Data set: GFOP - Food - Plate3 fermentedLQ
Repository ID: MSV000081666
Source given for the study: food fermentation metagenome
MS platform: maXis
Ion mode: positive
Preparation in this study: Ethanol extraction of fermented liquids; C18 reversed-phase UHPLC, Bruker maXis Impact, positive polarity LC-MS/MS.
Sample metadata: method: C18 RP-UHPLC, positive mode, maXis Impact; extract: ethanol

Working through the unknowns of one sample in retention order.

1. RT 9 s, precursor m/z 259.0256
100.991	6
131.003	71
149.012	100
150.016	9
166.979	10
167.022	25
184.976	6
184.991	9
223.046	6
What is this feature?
Reads as metal adduct ion.

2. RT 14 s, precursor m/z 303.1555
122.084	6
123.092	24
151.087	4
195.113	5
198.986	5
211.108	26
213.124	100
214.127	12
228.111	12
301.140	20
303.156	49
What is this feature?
C13H23N2O6+; most likely C13H22N2O6 as [M+H]+. No structure assigned.
Assigned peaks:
  m/z 123.092 C7H11N2+
  m/z 151.087 C8H11N2O+
  m/z 195.113 C10H15N2O2+
  m/z 211.108 C10H15N2O3+ (C3H8O3 lost)
  m/z 213.124 C10H17N2O3+ (C3H6O3 lost)
  m/z 303.156 C13H23N2O6+ precursor
Ranked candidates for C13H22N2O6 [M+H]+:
  0.05 CC(c1cnc(CC(O)C(O)CO)cn1)C(O)C(O)CO
  0.03 Palythinol, COC1=C(NC(C)CO)CC(O)(CO)CC1=NCC(=O)O
  0.03 COC1=C(NCC(C)O)CC(O)(CO)CC1=NCC(=O)O
  0.89 something else

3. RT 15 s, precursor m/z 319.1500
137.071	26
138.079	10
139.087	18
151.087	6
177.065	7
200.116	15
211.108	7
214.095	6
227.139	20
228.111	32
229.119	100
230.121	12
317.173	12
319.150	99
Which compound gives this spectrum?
Losses from the precursor: C6H12O6 to 139.087. Formula candidates: C13H23N2O7+, score 0.66. Top candidate: [M+H]+ of C13H22N2O7. Under C13H23N2O7+: fragment formulas: 229.119 C10H17N2O4+, 227.139 C11H19N2O3+, 211.108 C10H15N2O3+, 151.087 C8H11N2O+, 139.087 C7H11N2O+, 137.071 C7H9N2O+. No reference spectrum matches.

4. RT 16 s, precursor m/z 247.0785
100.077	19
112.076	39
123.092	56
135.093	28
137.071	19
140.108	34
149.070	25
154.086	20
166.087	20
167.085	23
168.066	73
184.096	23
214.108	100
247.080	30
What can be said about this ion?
The ion is C8H16NaO7+. Another ion of the same compound would help confirm this. Much of the strong signal is not assigned to this ion.

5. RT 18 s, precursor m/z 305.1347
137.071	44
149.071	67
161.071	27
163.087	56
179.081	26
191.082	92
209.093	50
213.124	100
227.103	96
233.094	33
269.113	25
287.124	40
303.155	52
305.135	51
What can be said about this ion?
Tentatively Deoxyfructosazine, OCC(O)C(O)Cc1cnc(C(O)C(O)C(O)CO)cn1 or a related isomer (C12H20N2O7, [M+H]+).
Assigned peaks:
  m/z 137.071 C7H9N2O+
  m/z 149.071 C8H9N2O+
  m/z 161.071 C9H9N2O+
  m/z 163.087 C9H11N2O+
  m/z 179.081 C9H11N2O2+
  m/z 191.082 C10H11N2O2+
  m/z 209.093 C10H13N2O3+ (C2H8O4 lost)
  m/z 213.124 C10H17N2O3+ (C2H4O4 lost)
  m/z 227.103 C10H15N2O4+ (C2H6O3 lost)
  m/z 233.094 C12H13N2O3+ (H8O4 lost)
  m/z 269.113 C12H17N2O5+ (2 H2O lost)
  m/z 287.124 C12H19N2O6+ (H2O lost)
  m/z 305.135 C12H21N2O7+ precursor
Ranked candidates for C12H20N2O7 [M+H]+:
  0.27 Deoxyfructosazine, OCC(O)C(O)Cc1cnc(C(O)C(O)C(O)CO)cn1
  0.11 OCC(O)C(O)Cc1cncc(C(O)C(O)C(O)CO)n1
  0.07 CC(O)C(O)C(O)c1cnc(C(O)C(O)C(O)CO)cn1
  0.04 OCC(O)CC(O)c1cnc(C(O)C(O)C(O)CO)cn1
  0.51 something else

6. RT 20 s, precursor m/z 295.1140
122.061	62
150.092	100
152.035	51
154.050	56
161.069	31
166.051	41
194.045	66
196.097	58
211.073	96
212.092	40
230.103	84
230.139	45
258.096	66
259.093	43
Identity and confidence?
C10H19N2O8+; most likely C10H18N2O8 as [M+H]+. No structure assigned. A better scan would help confirm this.
Assigned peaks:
  m/z 122.061 C7H8NO+
  m/z 150.092 C9H12NO+
  m/z 152.035 C7H6NO3+
  m/z 154.050 C7H8NO3+
  m/z 166.051 C8H8NO3+
  m/z 194.045 C9H8NO4+
  m/z 211.073 C9H11N2O4+ (CH8O4 lost)
  m/z 259.093 C10H15N2O6+ (2 H2O lost)
Ranked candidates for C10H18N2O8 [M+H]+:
  0.13 NC(=O)CC(NC(C=O)C(O)C(O)C(O)CO)C(=O)O (in silico)
  0.10 Fructose-asparagine, NC(=O)CC(NCC(=O)C(O)C(O)C(O)CO)C(=O)O
  0.04 NC(=O)CC(NCC1(O)OCC(O)C(O)C1O)C(=O)O
  0.73 something else

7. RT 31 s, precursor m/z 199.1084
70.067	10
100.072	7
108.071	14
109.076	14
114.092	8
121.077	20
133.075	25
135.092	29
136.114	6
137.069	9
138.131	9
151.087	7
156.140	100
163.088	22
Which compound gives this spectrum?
Tentative composition C9H15N2O3+. Much of the strong signal is not assigned to this ion.

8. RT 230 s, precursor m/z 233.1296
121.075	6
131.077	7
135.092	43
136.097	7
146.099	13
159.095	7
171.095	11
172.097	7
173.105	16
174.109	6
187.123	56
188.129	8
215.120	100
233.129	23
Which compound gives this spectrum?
Losses from the precursor: H2O to 215.120, CH2O2 to 187.123. Formula candidates: C13H17N2O2+, score 0.87. Top candidate: [M+H]+ of C13H16N2O2. Under C13H17N2O2+: peaks explained: 215.120 C13H15N2O+, 187.123 C12H15N2+, 135.092 C8H11N2+, 121.075 C7H9N2+. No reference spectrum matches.

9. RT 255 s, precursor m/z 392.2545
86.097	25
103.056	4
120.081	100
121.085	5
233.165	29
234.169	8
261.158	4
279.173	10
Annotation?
Tentatively Phe-Leu-Ile, CCC(C)C(NC(=O)C(CC(C)C)NC(=O)C(N)Cc1ccccc1)C(=O)O or a related isomer (C21H33N3O4, [M+H]+). Likely class: Polypeptides.
Assigned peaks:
  m/z 86.097 C5H12N+
  m/z 103.056 C8H7+
  m/z 120.081 C8H10N+
  m/z 233.165 C14H21N2O+

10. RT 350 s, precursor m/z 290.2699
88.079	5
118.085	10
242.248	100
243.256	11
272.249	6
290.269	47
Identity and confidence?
C16H36NO3+; most likely C16H35NO3 as [M+H]+. No structure assigned.
Assigned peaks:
  m/z 118.085 C5H12NO2+
  m/z 242.248 C15H32NO+ (CH4O2 lost)
  m/z 290.269 C16H36NO3+ precursor
Ranked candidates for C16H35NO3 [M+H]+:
  0.46 N,N-bis(2-hydroxyethyl)dodecan-1-amine oxide, CCCCCCCCCCCC[N+]([O-])(CCO)CCO
  0.54 something else
